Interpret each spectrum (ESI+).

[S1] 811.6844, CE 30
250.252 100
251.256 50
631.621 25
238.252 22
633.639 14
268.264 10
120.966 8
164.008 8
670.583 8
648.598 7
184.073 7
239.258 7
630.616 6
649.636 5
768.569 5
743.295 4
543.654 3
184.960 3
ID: Probably HexCer 42:2;O2, C48H91NO8, as [M+H]+. What was isolated is the M+1 isotope of that ion. Estimated probability 0.90. The spectrum may be mixed. Observed at 17.8 min.

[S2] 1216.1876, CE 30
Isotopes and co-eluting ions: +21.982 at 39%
250.253 100 C17H32N+
590.586 23
268.263 14 C17H34NO+
238.253 11 C16H32N+
572.573 5
251.254 4
591.595 3
1133.235 2
599.446 2
ID: Best ion formula, uncertain: C78H155N2O6+. Estimated probability 0.71. Observed at 17.8 min.

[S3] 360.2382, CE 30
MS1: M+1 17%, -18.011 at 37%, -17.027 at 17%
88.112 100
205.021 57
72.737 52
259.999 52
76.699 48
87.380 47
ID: Best ion formula, uncertain: C18H34NO6+. A better scan would help confirm this. Much of the strong signal is not assigned to this ion. Observed at 17.7 min.

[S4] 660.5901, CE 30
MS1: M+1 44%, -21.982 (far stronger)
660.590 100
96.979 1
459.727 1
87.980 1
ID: Composition C40H79NNaO4+; not identified further. Another ion of the same compound would help confirm this. Observed at 17.8 min.

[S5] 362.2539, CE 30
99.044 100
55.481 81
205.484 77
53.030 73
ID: Best ion formula, uncertain: C18H36NO6+. A better scan would help confirm this. Much of the strong signal is not assigned to this ion. The spectrum may be mixed. Observed at 17.8 min.

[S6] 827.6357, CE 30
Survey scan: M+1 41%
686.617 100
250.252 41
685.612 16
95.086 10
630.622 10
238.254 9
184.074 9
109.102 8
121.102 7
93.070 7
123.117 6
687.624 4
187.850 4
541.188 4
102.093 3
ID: Composition C47H89NO8P+; not identified further. What was isolated is the M+1 isotope of that ion. Observed at 17.7 min.

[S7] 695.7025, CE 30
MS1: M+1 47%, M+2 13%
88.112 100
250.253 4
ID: Ranked ion formulas (unconfirmed): C44H91N2O3+, score 0.72. The first would be C44H90N2O3 as [M+H]+. Under C44H91N2O3+: peaks explained: 250.253 C17H32N+, 88.112 C5H14N+. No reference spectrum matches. Observed at 17.7 min.

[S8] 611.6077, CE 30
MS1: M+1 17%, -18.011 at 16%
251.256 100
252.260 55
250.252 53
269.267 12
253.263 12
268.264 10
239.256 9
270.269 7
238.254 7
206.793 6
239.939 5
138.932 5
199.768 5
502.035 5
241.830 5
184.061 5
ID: Best ion formula, uncertain: C38H79N2O3+. Much of the strong signal is not assigned to this ion. Observed at 17.8 min.

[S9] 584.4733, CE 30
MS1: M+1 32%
133.086 100 C6H13O3+
89.060 79 C4H9O2+
371.229 38
101.914 30
161.179 26
ID: Likely formula C30H62O9 ([M+NH4]+, ion C30H66NO9+). Estimated probability 0.72. Observed at 17.8 min.
Candidates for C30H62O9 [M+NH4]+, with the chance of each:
CCCCCCCCCCCCCCOCCOCCOCCOCCOCCOCCOCCOCCO: 29%
CCCCCCCCOCCOCCOCCOCCOCCOCCOCCOCCOCCCCCC: 4%
CCCCCCCOCCOCCOCCOCCOCCOCCOCCOCCOCCCCCCC: 4%
not listed: 63%

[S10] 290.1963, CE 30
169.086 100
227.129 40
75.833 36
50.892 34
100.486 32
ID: Best ion formula, uncertain: C14H28NO5+. A better scan would help confirm this. Much of the strong signal is not assigned to this ion. The spectrum may be mixed. Observed at 17.8 min.

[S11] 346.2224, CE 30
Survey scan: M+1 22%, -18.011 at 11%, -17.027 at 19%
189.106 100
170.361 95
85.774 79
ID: Best ion formula, uncertain: C17H32NO6+. A better scan would help confirm this. Much of the strong signal is not assigned to this ion. Observed at 17.8 min.

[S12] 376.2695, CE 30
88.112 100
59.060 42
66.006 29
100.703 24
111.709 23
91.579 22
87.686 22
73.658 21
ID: Best ion formula, uncertain: C19H38NO6+. A better scan would help confirm this. Much of the strong signal is not assigned to this ion. The spectrum may be mixed. Observed at 17.8 min.

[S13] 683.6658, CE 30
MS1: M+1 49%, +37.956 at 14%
250.252 100 C17H32N+
238.254 25
602.588 18
268.263 14 C17H34NO+
74.096 12 C4H12N+
404.036 9
100.083 8
502.439 8
166.189 8
ID: Probably Cer 42:1;O3, C42H83NO4, as [M+NH4]+. Estimated probability 0.78. Observed at 17.8 min.

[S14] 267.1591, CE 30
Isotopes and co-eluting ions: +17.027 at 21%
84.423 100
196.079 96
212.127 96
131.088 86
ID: Best ion formula, uncertain: C15H23O4+. A better scan would help confirm this. Much of the strong signal is not assigned to this ion. Observed at 17.8 min.

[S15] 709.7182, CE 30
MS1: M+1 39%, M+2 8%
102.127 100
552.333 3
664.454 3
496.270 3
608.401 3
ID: Low-mass fragments fit 102.127 C6H16N+. Ranked ion formulas (unconfirmed): C45H93N2O3+, score 0.35. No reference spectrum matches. Observed at 17.8 min.

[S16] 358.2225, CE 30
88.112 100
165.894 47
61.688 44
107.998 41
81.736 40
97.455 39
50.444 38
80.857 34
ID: Best ion formula, uncertain: C18H32NO6+. Another ion of the same compound would help confirm this. Much of the strong signal is not assigned to this ion. The spectrum may be mixed. Observed at 17.8 min.

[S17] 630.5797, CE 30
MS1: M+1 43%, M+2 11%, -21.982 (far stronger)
630.579 100 C39H77NNaO3+ precursor
70.065 6 C4H8N+
250.252 2 C17H32N+
ID: [M+Na]+ of Cer 39:1;O2, C39H77NO3. Another ion of the same compound would help confirm this. Estimated probability 0.92. Observed at 17.7 min.

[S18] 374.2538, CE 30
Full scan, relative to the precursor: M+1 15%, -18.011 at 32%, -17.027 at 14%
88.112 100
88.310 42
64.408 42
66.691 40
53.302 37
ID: Best ion formula, uncertain: C19H36NO6+. A better scan would help confirm this. Much of the strong signal is not assigned to this ion. Observed at 17.7 min.

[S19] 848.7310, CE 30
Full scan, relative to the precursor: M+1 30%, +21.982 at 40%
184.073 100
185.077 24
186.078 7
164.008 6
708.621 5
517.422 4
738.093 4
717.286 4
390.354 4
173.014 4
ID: Best ion formula, uncertain: C48H100N2O7P+. What was isolated is the M+1 isotope of that ion. Estimated probability 0.81. Observed at 17.8 min.

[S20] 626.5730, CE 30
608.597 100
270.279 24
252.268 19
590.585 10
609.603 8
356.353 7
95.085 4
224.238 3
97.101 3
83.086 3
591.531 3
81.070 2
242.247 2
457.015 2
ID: Composition C38H76NO5+; not identified further. A better scan would help confirm this. Much of the strong signal is not assigned to this ion. The spectrum may be mixed. Observed at 17.8 min.

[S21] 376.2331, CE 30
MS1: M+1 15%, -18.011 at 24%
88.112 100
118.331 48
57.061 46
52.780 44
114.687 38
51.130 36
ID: Best ion formula, uncertain: C18H34NO7+. A better scan would help confirm this. Much of the strong signal is not assigned to this ion. Observed at 17.8 min.

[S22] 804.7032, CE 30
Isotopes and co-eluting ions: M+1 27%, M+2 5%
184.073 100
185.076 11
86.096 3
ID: [M+H]+ of SM 41:0;O2, C46H95N2O6P. What was isolated is the M+1 isotope of that ion. Estimated probability 0.92. Observed at 17.8 min.

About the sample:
Source: Caenorhabditis elegans
Acquired on: Thermo Orbitrap ID-X Tribrid
Sample: method: positive mode lipidomics, C18; genotype: wild type; time: day 1 adult; material: whole worms (day 1 adults); medium: NGM plates with OP50, 51 mM NaCl; sample source: C.Elegans tissue
Study: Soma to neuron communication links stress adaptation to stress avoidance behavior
